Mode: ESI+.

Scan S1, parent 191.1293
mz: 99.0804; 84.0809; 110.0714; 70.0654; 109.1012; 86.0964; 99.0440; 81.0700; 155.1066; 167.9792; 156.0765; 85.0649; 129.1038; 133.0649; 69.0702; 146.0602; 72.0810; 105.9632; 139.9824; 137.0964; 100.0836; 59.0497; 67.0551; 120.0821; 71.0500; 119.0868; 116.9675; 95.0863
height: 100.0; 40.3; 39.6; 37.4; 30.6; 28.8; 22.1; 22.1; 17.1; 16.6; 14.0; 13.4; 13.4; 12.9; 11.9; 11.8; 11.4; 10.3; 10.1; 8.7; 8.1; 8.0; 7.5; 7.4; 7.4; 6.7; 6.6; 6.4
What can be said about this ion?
Low-mass fragments fit 86.0964 C5H12N+, 84.0809 C5H10N+, 72.0810 C4H10N+, 71.0500 C4H7O+, 70.0654 C4H8N+, 69.0702 C5H9+, 59.0497 C3H7O+. Possible markers: 86.0964 (leucine or isoleucine immonium), 84.0809 (lysine or pipecolate immonium), 70.0654 (proline immonium). Retention 1.9 min.

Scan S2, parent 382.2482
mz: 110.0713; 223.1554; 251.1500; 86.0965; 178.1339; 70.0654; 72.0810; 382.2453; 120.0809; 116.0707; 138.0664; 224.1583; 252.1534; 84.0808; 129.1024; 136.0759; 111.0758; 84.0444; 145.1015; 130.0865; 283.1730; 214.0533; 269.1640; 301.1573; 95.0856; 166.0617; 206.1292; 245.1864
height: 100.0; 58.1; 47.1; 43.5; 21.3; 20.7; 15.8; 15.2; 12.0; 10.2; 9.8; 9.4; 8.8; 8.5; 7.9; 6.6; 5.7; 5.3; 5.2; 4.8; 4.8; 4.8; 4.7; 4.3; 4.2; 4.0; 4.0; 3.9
ann: C5H8N3+; C11H19N4O+; C12H19N4O2+; C5H12N+; C10H16N3+; C4H8N+; C4H10N+; precursor; C8H10N+; C5H10NO2+; C6H8N3O+; -; -; C5H10N+; C6H13N2O+; C8H10NO+; -; C4H6NO+; C11H13+; C6H12NO2+; -; -; C17H21N2O+; -; C7H11+; C7H8N3O2+; C11H16N3O+; -
What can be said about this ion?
[M+H]+ of C18H31N5O4; a weak lead is CCC(C)C(NC(=O)C(Cc1cnc[nH]1)NC(=O)C(N)CC(C)C)C(=O)O or something close to it. Likely class: Polypeptides. (p = 0.52). Retention 2.3 min.

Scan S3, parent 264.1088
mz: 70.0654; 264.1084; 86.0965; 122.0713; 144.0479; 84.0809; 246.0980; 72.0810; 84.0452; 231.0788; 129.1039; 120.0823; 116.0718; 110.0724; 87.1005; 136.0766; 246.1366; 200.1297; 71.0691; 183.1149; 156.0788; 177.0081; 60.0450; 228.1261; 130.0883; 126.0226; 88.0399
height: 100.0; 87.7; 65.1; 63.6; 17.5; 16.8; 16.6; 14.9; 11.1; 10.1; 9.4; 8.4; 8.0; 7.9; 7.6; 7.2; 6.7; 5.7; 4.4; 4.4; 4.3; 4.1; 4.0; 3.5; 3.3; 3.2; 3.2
ann: C4H8N+; precursor; -; C6H8N3+; -; C5H10N+; C11H12N5O2+ loss of H2O; C4H10N+; C4H6NO+; -; -; -; C5H10NO2+; -; -; C8H10NO+; -; -; -; -; -; -; C2H6NO+; -; -; -; -
Which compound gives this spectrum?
Ion formula probably C11H14N5O3+. (p = 0.58). Retention 1.3 min.

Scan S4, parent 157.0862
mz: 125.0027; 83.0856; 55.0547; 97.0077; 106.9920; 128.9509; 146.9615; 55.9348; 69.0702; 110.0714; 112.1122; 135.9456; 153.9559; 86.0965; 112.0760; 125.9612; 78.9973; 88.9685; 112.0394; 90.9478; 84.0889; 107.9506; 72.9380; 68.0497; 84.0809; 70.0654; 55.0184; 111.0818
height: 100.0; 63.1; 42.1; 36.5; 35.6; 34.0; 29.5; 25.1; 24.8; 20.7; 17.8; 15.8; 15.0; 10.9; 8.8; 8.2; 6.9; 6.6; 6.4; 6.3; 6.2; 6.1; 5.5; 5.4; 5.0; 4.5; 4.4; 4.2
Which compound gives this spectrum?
Precursor loses C2H2O3 to 83.0856. Low-mass fragments fit 112.0394 C5H6NO2+, 84.0809 C5H10N+, 83.0856 C6H11+, 69.0702 C5H9+, 55.0547 C4H7+. Retention 2.4 min.

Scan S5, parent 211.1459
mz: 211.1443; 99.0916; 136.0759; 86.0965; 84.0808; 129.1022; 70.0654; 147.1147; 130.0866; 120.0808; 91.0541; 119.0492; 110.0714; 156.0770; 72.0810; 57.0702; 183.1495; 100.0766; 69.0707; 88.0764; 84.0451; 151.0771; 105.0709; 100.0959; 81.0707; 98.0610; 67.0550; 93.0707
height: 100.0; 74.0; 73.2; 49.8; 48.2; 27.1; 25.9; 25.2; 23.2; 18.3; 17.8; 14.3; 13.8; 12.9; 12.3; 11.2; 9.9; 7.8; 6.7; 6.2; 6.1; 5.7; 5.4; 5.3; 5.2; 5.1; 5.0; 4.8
ann: precursor; C5H11N2+; C8H10NO+ loss of C3H9NO; C5H12N+; C5H10N+; C6H13N2O+ loss of C5H6O; C4H8N+; -; C6H12NO2+ loss of C5H7N; C8H10N+ loss of C3H9NO2; C7H7+; C8H7O+ loss of C3H12N2O; -; -; C4H10N+; C4H9+; C10H19N2O+ loss of CO; C5H10NO+; C5H9+; C4H10NO+; C4H6NO+; -; C8H9+; -; C6H9+; C5H8NO+; C5H7+; C7H9+
Which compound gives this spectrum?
Ion C11H19N2O2+, likely [M+H]+ of C11H18N2O2; structure open. (p = 0.71). Retention 1.8 min.

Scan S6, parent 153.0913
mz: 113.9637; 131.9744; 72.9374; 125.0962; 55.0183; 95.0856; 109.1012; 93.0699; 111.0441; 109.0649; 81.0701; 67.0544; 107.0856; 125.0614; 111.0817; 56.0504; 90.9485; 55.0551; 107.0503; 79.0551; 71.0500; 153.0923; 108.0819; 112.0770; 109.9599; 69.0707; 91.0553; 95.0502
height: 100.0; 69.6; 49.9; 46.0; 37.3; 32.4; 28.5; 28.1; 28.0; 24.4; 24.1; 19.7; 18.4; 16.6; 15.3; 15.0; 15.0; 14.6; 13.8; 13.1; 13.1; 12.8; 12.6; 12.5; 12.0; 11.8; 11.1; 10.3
ann: -; -; -; C8H13O+ loss of CO; C3H3O+ loss of C6H10O; C7H11+ loss of C2H2O2; C8H13+ loss of CO2; C7H9+ loss of C2H4O2; C6H7O2+ loss of C3H6; C7H9O+ loss of C2H4O; C6H9+ loss of C3H4O2; C5H7+ loss of C4H6O2; C8H11+ loss of CH2O2; -; C7H11O+ loss of C2H2O; -; -; C4H7+ loss of C5H6O2; C7H7O+ loss of C2H6O; C6H7+ loss of C3H6O2; C4H7O+ loss of C5H6O; precursor; -; -; -; C5H9+ loss of C4H4O2; C7H7+ loss of C2H6O2; C6H7O+ loss of C3H6O
Annotation?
The ion is C9H13O2+. (p = 1.00). Retention 2.3 min.

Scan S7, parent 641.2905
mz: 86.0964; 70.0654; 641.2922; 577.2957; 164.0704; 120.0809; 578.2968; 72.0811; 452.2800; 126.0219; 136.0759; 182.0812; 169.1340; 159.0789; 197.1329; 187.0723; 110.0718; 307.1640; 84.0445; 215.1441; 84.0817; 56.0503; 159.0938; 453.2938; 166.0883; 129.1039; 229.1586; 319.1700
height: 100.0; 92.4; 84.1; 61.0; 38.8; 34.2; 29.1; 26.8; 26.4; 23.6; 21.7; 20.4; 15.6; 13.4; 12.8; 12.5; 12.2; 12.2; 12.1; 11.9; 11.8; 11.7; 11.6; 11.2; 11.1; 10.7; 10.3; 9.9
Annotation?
Low-mass fragments fit 120.0809 C8H10N+, 86.0964 C5H12N+, 84.0817 C5H10N+, 84.0445 C4H6NO+, 72.0811 C4H10N+, 70.0654 C4H8N+, 56.0503 C3H6N+. Possible markers: 120.0809 (phenylalanine immonium), 86.0964 (leucine or isoleucine immonium), 70.0654 (proline immonium). Retention 2.7 min.

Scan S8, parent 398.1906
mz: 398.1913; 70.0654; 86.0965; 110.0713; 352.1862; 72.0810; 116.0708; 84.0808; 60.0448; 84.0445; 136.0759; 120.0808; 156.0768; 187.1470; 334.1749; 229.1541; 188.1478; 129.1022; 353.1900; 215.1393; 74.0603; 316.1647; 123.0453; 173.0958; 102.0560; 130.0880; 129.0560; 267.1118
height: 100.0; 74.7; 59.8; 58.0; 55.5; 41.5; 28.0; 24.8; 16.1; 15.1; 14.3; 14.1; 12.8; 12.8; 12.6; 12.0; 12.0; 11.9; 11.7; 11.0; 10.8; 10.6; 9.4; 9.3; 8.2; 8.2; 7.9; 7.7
ann: precursor; C4H8N+; C5H12N+; C5H8N3+; C17H26N3O5+ loss of CH2O2; C4H10N+; C5H10NO2+; C5H10N+; C2H6NO+; C4H6NO+; C8H10NO+; C8H10N+; C6H10N3O2+; C14H19+; C17H24N3O4+ loss of CH2O2 + H2O; C11H21N2O3+; -; C6H13N2O+; -; C10H19N2O3+; C3H8NO+; C17H22N3O3+ loss of CH6O4; -; C12H13O+; C4H8NO2+; -; -; C16H15N2O2+
What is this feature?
Ion formula probably C18H28N3O7+. (p = 0.72). Retention 1.9 min.

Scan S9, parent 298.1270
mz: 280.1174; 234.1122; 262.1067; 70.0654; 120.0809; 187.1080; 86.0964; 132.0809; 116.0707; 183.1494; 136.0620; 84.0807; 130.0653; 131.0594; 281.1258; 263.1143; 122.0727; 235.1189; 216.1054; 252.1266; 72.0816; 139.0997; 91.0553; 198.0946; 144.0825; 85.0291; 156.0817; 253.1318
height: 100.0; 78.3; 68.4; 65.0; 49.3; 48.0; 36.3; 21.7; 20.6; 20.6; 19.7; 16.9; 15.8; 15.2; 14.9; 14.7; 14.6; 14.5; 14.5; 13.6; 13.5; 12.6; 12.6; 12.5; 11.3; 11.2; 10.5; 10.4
ann: C14H18NO5+ loss of H2O; C13H16NO3+ loss of CH2O2 + H2O; C14H16NO4+ loss of 2 H2O; C4H8N+; C8H10N+; -; C5H12N+; C9H10N+; C5H10NO2+; -; -; C5H10N+; C9H8N+; -; C14H19NO5+•; C14H17NO4+•; C8H10O+•; -; -; -; C4H10N+; -; C7H7+; -; -; C4H5O2+; C11H10N+; C13H19NO4+•
Identity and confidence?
Ion C14H20NO6+, likely [M+H]+ of C14H19NO6; structure open. Likely class: Carboxylic acids and derivatives. (p = 0.89). Retention 0.9 min.
Candidates for C14H19NO6 [M+H]+, with the chance of each: O=C(O)C(Cc1ccccc1)NCC1(O)OCC(O)C1O (0.24); O=C(O)C(Cc1ccccc1)NCC(=O)C(O)C(O)CO (0.19); other (0.57)

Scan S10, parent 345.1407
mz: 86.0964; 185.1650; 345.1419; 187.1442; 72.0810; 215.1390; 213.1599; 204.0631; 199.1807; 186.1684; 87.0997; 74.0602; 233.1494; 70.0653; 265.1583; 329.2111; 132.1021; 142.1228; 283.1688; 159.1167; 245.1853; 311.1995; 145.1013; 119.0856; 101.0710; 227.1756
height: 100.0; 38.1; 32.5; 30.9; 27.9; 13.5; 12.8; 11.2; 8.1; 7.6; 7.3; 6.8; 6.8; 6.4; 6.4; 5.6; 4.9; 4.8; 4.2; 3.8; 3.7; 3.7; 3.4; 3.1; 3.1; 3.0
ann: C5H12N+; -; precursor; C9H19N2O2+; C4H10N+; -; -; C9H11NNaO3+; -; -; -; C3H8NO+; -; C4H8N+; -; -; C6H14NO2+; C8H16NO+; -; -; -; -; -; -; -; -
Identity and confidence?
Ion formula probably C16H22N2NaO5+. This ion alone may not settle the call. (p = 0.54). Retention 2.4 min.

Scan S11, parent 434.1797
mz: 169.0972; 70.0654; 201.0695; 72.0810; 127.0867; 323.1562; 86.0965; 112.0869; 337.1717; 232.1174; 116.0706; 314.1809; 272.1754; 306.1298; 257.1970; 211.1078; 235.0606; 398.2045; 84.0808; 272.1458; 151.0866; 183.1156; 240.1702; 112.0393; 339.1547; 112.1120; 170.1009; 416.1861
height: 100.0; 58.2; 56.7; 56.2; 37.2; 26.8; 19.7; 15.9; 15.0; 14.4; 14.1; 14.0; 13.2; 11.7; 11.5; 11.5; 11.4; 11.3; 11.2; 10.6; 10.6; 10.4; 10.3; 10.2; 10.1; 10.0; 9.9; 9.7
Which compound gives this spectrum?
Precursor loses HCl to 398.2045. Low-mass fragments fit 116.0706 C5H10NO2+, 112.1120 C7H14N+, 112.0393 C5H6NO2+, 86.0965 C5H12N+, 84.0808 C5H10N+, 72.0810 C4H10N+, 70.0654 C4H8N+. Possible markers: 86.0965 (leucine or isoleucine immonium), 70.0654 (proline immonium). Retention 0.6 min.

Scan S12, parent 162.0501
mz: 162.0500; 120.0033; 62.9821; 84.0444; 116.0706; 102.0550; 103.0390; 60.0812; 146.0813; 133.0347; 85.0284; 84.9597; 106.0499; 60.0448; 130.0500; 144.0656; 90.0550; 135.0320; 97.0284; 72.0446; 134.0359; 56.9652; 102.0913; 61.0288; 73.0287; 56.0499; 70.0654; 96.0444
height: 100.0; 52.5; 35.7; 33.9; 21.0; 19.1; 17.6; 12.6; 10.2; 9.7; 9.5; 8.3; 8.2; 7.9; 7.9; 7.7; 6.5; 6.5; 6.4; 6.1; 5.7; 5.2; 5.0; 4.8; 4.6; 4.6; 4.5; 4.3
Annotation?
Precursor loses C3H6 to 120.0033. Low-mass fragments fit 106.0499 C3H8NO3+, 90.0550 C3H8NO2+, 84.0444 C4H6NO+, 61.0288 C2H5O2+, 60.0448 C2H6NO+. Possible markers: 84.0444 (glutamate or glutamine fragment). Retention 0.4 min.

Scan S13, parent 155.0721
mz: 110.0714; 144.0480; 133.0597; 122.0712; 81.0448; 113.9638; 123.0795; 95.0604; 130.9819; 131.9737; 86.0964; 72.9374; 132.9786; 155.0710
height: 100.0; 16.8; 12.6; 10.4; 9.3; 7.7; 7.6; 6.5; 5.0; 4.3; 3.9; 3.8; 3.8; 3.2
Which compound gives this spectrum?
Not annotated. Retention 0.7 min.

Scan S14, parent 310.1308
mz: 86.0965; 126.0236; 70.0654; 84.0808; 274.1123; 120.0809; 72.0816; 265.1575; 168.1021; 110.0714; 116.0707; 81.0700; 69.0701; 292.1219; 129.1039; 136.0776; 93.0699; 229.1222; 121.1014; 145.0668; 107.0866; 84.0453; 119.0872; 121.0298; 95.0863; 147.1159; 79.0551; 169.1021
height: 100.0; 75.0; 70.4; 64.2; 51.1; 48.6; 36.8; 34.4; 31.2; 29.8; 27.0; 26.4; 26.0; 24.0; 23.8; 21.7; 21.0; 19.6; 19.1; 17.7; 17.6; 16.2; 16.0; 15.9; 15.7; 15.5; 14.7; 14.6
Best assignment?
Precursor loses H2O to 292.1219. Low-mass fragments fit 169.1021 C13H13+, 121.1014 C9H13+, 120.0809 C8H10N+, 116.0707 C5H10NO2+, 107.0866 C8H11+, 95.0863 C7H11+, 93.0699 C7H9+, 86.0965 C5H12N+, 84.0808 C5H10N+, 84.0453 C4H6NO+, 81.0700 C6H9+, 79.0551 C6H7+, 72.0816 C4H10N+, 70.0654 C4H8N+, 69.0701 C5H9+. Possible markers: 120.0809 (phenylalanine immonium), 86.0965 (leucine or isoleucine immonium), 84.0808 (lysine or pipecolate immonium). Formula candidates: C15H21ClN3O2+ (84% of fragment height). Retention 2.4 min.

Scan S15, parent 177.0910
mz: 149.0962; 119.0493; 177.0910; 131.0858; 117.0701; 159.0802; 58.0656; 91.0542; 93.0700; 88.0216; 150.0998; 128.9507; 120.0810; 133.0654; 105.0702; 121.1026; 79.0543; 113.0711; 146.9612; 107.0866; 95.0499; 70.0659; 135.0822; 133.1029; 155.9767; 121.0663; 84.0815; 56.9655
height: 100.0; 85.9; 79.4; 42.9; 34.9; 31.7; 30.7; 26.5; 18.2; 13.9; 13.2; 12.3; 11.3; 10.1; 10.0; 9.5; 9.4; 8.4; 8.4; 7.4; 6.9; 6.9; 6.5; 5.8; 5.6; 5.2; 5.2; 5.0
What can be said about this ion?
Precursor loses H2O to 159.0802, CO to 149.0962, CH2O2 to 131.0858, C2H4O2 to 117.0701. Low-mass fragments fit 131.0858 C10H11+, 120.0810 C8H10N+, 117.0701 C9H9+, 107.0866 C8H11+, 105.0702 C8H9+, 95.0499 C6H7O+, 93.0700 C7H9+, 91.0542 C7H7+, 84.0815 C5H10N+, 79.0543 C6H7+, 70.0659 C4H8N+, 58.0656 C3H8N+. Possible markers: 91.0542 (benzyl or tropylium). Retention 2.2 min.

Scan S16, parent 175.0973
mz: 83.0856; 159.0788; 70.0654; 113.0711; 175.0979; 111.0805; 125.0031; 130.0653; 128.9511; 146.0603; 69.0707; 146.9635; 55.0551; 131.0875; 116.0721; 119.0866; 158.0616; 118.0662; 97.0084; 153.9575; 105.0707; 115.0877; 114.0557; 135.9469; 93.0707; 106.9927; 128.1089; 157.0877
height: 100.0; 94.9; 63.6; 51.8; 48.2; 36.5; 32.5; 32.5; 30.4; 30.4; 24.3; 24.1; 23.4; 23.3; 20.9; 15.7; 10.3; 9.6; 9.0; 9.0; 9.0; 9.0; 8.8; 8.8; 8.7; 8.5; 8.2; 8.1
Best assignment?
Formula candidates: C9H11N4+ (50% of fragment height). Top candidate: [M+H]+ of C9H10N4. If C9H11N4+: fragment formulas: 118.0662 C8H8N+, 93.0707 C7H9+, 70.0654 C4H8N+, 69.0707 C5H9+, 55.0551 C4H7+. Retention 2.4 min.

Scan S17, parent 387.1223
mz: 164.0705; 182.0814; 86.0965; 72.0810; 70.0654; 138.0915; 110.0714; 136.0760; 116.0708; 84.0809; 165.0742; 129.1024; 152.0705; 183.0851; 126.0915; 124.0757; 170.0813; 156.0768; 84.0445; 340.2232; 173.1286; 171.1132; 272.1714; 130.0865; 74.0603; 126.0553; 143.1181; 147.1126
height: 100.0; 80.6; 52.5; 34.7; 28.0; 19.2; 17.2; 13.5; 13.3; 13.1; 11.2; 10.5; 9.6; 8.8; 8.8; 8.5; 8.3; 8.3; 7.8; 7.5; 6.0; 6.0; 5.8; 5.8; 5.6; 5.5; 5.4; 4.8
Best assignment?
Low-mass fragments fit 116.0708 C5H10NO2+, 86.0965 C5H12N+, 84.0809 C5H10N+, 84.0445 C4H6NO+, 74.0603 C3H8NO+, 72.0810 C4H10N+, 70.0654 C4H8N+. Possible markers: 86.0965 (leucine or isoleucine immonium), 70.0654 (proline immonium). Formula candidates: C16H23N2O7S+ (94% of fragment height). Retention 1.9 min.

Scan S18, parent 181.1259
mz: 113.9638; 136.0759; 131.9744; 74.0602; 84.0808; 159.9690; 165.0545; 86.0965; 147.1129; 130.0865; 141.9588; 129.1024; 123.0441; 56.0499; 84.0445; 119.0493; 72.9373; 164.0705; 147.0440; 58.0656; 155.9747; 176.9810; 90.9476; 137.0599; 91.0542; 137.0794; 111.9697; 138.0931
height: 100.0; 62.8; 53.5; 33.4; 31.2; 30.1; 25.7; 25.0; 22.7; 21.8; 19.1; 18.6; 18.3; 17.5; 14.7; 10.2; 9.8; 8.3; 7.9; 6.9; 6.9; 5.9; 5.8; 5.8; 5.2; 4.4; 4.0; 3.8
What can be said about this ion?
Unassigned. Retention 1.1 min.

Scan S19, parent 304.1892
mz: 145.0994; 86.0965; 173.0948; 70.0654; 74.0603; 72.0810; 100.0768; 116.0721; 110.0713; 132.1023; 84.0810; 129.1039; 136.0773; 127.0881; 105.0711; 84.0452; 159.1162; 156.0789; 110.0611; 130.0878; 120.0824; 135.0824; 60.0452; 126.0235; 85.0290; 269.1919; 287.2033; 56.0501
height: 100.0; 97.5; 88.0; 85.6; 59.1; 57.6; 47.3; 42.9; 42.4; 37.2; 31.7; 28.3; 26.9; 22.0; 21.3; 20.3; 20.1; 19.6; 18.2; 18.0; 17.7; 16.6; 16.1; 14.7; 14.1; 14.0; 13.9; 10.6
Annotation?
Low-mass fragments fit 110.0611 C6H8NO+, 105.0711 C8H9+, 100.0768 C5H10NO+, 86.0965 C5H12N+, 85.0290 C4H5O2+, 84.0810 C5H10N+, 84.0452 C4H6NO+, 74.0603 C3H8NO+, 72.0810 C4H10N+, 70.0654 C4H8N+, 60.0452 C2H6NO+, 56.0501 C3H6N+. Possible markers: 86.0965 (leucine or isoleucine immonium), 84.0810 (lysine or pipecolate immonium), 84.0452 (glutamate or glutamine fragment). Retention 1.5 min.

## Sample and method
Species: Mus musculus
Instrument: Q-Exactive
Preparation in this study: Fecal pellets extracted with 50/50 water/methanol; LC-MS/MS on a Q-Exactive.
Setting: In chamber
Cage: 9
Dose: 4 weeks
Material: feces
Treatment: intermittent hypoxia (IHH)
Medium: high-fat diet
Time: collection 9
Extract: 50/50 water/methanol
Latitude and longitude as deposited: 32.84 N, 117.26 W
Genotype: LDLR knockout
Study: Mouse Fecal Metabolites
Accession: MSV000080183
